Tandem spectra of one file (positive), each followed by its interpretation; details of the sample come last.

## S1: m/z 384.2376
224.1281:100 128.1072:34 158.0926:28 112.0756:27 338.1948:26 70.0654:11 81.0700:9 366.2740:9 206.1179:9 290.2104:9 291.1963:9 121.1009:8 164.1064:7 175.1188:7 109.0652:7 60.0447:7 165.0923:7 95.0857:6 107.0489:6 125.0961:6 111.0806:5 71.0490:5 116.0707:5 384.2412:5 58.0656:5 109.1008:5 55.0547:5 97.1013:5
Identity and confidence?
Ion formula probably C20H34NO6+. Another ion of the same compound would help confirm this. Observed at 321 s.

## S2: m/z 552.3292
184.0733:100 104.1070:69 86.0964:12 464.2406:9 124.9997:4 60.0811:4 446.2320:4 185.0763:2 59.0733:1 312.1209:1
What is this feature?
Tentatively the lipid LPC 18:2;O2 (C26H50NO9P, [M+H]+). Observed at 332 s.

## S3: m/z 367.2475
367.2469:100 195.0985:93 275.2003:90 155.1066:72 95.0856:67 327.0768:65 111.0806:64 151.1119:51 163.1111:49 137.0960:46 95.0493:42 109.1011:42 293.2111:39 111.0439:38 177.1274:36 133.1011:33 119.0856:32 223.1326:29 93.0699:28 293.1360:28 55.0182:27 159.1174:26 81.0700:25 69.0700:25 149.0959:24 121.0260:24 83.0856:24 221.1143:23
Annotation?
Ion formula probably C21H35O5+. Observed at 333 s.

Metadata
Study organism: Mammalia
MS platform: Q Exactive
Preparation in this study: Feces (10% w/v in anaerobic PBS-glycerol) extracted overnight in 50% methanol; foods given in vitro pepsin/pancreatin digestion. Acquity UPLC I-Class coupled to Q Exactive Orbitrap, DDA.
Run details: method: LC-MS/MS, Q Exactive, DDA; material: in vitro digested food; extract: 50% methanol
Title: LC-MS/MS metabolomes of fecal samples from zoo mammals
